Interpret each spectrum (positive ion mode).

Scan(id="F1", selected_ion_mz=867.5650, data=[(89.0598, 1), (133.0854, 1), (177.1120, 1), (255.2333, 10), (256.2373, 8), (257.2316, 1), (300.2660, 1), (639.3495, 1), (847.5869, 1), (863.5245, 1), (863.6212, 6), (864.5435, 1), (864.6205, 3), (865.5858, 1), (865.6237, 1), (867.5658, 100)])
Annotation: Tentative composition C42H84NaO16+. This ion alone may not settle the call. RT = 408 s

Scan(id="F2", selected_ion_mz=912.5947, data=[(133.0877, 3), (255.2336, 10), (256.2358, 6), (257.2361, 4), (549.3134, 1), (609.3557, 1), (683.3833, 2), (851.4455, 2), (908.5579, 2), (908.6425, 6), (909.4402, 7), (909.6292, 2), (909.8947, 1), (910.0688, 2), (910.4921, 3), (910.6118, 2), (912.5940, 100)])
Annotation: Tentative composition C49H87NO12P+. A better scan would help confirm this. RT = 408 s

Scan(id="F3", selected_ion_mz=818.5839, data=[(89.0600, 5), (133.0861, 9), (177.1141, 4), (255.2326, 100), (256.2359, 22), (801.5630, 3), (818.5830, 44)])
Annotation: [M+NH4]+ of C40H80O15; probably CCCCCCCCCCCCCC(=O)OCCOCCOCCOCCOCCOCCOCCOCCOCCOCCOCCOCCOCCO or a near isomer. RT = 409 s.
Ranked candidates for C40H80O15 [M+NH4]+: CCCCCCCCCCCCCC(=O)OCCOCCOCCOCCOCCOCCOCCOCCOCCOCCOCCOCCOCCO (0.78) | not listed (0.22)
Peaks: 818.5830 = precursor | 255.2326 = C16H31O2+ | 133.0861 = C6H13O3+ | 89.0600 = C4H9O2+

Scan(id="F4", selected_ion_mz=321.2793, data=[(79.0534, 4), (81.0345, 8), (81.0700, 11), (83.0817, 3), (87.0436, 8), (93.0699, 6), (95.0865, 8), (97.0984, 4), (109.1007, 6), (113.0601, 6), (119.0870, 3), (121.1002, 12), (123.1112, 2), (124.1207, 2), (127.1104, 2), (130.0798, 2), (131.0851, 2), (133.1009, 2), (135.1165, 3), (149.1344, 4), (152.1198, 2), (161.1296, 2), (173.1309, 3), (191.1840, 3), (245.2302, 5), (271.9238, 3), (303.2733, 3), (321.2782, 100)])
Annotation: Tentatively the lipid FA 21:3 (C21H36O2, [M+H]+). RT = 409 s

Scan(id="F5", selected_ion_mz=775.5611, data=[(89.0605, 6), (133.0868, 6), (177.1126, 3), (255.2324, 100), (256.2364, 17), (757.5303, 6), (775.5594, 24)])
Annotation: Tentative composition C39H81O14+. What was isolated is the M+2 isotope of that ion. RT = 410 s

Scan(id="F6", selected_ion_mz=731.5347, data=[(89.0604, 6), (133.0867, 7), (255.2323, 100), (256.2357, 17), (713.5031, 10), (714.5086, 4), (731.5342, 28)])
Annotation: Tentative composition C37H77O13+. What was isolated is the M+2 isotope of that ion. RT = 412 s

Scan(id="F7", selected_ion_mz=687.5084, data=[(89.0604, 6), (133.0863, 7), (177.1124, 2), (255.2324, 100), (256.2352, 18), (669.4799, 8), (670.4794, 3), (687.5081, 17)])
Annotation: Tentative composition C35H73O12+. What was isolated is the M+2 isotope of that ion. RT = 415 s

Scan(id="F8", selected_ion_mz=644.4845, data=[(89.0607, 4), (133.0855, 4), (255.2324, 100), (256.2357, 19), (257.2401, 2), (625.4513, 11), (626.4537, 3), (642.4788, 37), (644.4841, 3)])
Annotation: Tentative composition C34H71KNO7+. This ion alone may not settle the call. RT = 415 s.
Peaks: 255.2324 = C16H31O2+

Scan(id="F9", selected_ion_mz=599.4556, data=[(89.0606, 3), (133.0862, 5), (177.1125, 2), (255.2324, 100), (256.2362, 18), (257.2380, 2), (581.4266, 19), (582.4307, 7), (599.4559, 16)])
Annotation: Tentative composition C31H65O10+. What was isolated is the M+2 isotope of that ion. RT = 416 s

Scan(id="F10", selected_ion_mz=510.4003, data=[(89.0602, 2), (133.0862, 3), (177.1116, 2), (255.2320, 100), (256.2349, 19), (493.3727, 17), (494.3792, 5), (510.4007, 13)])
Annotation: [M+NH4]+ of C26H52O8; a weak lead is CCCCCCCCCCCCCC(=O)OCCOCCOCCOCCOCCOCCO or something close to it. RT = 417 s.
Ranked candidates for C26H52O8 [M+NH4]+: CCCCCCCCCCCCCC(=O)OCCOCCOCCOCCOCCOCCO (0.60) | not listed (0.40)
Peaks: 510.4007 = precursor | 493.3727 = C26H53O8+ (NH3 lost) | 255.2320 = C16H31O2+

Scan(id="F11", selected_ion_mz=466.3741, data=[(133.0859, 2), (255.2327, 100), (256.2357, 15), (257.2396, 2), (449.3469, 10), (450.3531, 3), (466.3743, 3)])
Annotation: [M+NH4]+ of C24H48O7; a weak lead is CCCCCCCCCCCCCC(=O)OCCOCCOCCOCCOCCO or something close to it. RT = 418 s.
Ranked candidates for C24H48O7 [M+NH4]+: CCCCCCCCCCCCCC(=O)OCCOCCOCCOCCOCCO (0.67) | not listed (0.33)
Peaks: 466.3743 = precursor | 449.3469 = C24H49O7+ (NH3 lost) | 255.2327 = C16H31O2+

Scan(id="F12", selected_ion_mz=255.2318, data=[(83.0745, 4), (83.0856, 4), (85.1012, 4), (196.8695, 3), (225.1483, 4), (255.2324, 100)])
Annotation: Likely formula C16H30O2 ([M+H]+, ion C16H31O2+). RT = 421 s

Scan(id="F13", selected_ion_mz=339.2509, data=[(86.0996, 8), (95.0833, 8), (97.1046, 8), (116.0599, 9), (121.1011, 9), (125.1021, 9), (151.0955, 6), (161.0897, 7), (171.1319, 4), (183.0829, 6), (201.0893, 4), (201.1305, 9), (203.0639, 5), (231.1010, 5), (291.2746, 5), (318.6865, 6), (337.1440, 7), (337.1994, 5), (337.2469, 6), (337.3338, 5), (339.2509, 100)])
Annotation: Tentative composition C20H35O4+. A better scan would help confirm this. RT = 422 s

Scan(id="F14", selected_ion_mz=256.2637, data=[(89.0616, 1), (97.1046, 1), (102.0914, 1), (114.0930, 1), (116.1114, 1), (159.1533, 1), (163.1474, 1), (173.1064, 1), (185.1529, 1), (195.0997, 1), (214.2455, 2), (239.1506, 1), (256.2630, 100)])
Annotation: The ion is C16H34NO+. A better scan would help confirm this. RT = 423 s

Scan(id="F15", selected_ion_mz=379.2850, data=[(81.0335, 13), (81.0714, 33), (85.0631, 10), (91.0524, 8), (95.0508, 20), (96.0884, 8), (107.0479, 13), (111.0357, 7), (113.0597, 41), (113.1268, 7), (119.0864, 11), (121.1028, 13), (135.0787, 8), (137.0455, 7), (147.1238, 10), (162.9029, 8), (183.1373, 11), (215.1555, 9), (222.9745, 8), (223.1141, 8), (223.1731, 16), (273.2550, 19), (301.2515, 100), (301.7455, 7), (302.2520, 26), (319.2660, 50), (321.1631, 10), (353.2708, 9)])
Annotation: The ion is C23H39O4+. A better scan would help confirm this. RT = 429 s

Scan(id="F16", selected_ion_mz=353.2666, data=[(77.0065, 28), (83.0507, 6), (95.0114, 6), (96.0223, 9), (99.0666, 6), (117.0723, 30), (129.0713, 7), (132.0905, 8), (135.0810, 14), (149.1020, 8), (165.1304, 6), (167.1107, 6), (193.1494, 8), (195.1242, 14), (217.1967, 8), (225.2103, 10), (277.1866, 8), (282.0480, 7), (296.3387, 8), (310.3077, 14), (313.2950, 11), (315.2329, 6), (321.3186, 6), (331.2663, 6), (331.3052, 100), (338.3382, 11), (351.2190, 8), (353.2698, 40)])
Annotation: The ion is C19H38NaO4+. This ion alone may not settle the call. Much of the strong signal is not assigned to this ion. RT = 430 s

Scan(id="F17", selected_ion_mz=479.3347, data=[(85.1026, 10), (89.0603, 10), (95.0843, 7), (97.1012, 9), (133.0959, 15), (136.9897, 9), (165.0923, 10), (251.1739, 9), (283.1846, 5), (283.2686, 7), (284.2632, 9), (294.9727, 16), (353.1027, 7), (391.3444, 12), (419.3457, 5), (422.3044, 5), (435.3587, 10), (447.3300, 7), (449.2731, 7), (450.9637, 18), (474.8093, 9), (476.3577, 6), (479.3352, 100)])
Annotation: Tentative composition C28H47O6+. A better scan would help confirm this. RT = 439 s

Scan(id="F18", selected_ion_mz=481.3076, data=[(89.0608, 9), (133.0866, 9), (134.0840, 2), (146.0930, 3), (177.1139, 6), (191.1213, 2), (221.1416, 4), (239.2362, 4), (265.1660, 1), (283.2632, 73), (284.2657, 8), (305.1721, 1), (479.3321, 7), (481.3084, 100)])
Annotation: Tentative composition C29H46KO3+. This ion alone may not settle the call. RT = 442 s.
Peaks: 481.3084 = precursor | 283.2632 = C18H35O2+ | 239.2362 = C16H31O+

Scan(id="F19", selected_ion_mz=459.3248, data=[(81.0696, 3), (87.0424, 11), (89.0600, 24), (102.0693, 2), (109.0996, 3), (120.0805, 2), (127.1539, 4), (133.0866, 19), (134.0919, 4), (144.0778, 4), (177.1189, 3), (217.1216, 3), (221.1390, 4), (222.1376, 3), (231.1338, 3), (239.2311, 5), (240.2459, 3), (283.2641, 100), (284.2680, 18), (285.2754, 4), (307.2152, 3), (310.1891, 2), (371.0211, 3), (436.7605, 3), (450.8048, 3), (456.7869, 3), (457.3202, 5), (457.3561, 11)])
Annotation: Tentative composition C27H43N2O4+. A better scan would help confirm this. RT = 443 s.
Peaks: 283.2641 = C18H35O2+

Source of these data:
Source: Homo sapiens
Acquired on: maXis
Study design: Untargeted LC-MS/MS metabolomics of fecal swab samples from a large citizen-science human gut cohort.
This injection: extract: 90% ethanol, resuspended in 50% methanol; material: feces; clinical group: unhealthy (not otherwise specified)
Data set: AmericanGut3K dataset
